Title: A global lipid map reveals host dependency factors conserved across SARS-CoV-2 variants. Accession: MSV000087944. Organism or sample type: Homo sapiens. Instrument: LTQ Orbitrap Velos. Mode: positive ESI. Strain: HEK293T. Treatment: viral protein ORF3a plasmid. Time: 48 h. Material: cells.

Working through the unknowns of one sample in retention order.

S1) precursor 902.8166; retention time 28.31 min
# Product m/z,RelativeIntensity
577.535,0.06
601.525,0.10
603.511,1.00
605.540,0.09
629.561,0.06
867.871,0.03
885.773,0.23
Best ion formula, uncertain: C57H108NO6+. Much of the strong signal is not assigned to this ion.

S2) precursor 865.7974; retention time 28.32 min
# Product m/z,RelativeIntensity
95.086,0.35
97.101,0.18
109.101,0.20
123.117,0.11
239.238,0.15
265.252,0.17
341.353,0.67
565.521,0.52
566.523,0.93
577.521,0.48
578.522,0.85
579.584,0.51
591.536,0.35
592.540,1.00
Best ion formula, uncertain: C53H105N2O6+. A better scan would help confirm this. (p = 0.77)

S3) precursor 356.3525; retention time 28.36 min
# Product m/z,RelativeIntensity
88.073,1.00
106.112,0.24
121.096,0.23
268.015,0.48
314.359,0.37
Composition C22H46NO2+; not identified further.

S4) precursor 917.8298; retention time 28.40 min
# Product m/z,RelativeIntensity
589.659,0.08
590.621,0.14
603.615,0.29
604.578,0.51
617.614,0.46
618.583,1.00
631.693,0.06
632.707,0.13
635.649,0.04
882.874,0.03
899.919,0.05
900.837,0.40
Best ion formula, uncertain: C57H109N2O6+. This ion alone may not settle the call.

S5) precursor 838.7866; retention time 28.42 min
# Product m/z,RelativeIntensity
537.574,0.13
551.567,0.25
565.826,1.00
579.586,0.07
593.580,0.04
Best ion formula, uncertain: C52H104NO6+. A better scan would help confirm this. Much of the strong signal is not assigned to this ion.

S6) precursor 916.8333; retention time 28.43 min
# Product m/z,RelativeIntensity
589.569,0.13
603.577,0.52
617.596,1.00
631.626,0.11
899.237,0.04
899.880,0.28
Best ion formula, uncertain: C58H110NO6+.

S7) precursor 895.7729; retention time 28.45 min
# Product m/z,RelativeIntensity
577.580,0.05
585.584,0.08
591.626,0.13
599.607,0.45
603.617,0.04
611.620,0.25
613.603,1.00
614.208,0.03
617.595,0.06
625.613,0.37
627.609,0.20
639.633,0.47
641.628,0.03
Composition C56H104NaO6+; not identified further. A better scan would help confirm this.

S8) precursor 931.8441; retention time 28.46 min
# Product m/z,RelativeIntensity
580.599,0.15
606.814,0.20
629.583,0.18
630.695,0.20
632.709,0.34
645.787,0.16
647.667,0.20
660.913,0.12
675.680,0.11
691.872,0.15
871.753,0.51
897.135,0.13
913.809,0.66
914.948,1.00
Best ion formula, uncertain: C58H111N2O6+. This ion alone may not settle the call.

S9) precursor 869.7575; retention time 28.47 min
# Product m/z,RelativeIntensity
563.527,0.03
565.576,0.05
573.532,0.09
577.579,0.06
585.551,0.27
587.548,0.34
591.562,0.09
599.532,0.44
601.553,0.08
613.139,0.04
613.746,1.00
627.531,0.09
Best ion formula, uncertain: C56H101O6+. A better scan would help confirm this.

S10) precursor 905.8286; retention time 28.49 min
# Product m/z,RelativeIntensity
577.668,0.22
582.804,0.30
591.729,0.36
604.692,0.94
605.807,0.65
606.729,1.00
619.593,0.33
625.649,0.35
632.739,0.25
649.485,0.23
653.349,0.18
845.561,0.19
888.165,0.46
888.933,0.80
Best ion formula, uncertain: C56H109N2O6+. This ion alone may not settle the call.

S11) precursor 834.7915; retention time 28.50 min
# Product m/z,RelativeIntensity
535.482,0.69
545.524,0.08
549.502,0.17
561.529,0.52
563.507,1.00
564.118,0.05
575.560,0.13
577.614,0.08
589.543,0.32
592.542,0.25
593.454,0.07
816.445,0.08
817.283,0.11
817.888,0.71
Best ion formula, uncertain: C53H104NO5+.

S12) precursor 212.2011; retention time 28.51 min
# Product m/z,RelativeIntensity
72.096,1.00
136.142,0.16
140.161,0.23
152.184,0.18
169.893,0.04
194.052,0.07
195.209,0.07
Best ion formula, uncertain: C13H26NO+. Much of the strong signal is not assigned to this ion.

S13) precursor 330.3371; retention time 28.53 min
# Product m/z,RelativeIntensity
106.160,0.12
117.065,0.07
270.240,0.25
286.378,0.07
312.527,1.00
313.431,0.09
Composition C20H44NO2+; not identified further. A better scan would help confirm this. Much of the strong signal is not assigned to this ion.

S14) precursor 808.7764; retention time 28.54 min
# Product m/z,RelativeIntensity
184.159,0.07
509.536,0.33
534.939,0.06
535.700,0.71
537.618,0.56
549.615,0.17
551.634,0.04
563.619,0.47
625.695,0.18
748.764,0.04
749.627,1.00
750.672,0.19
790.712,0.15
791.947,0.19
Composition C51H102NO5+; not identified further. A better scan would help confirm this.

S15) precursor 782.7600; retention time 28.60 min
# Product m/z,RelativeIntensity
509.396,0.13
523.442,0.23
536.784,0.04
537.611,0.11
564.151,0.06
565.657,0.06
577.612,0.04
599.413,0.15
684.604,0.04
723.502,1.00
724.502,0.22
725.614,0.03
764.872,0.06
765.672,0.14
Best ion formula, uncertain: C49H100NO5+. Much of the strong signal is not assigned to this ion.
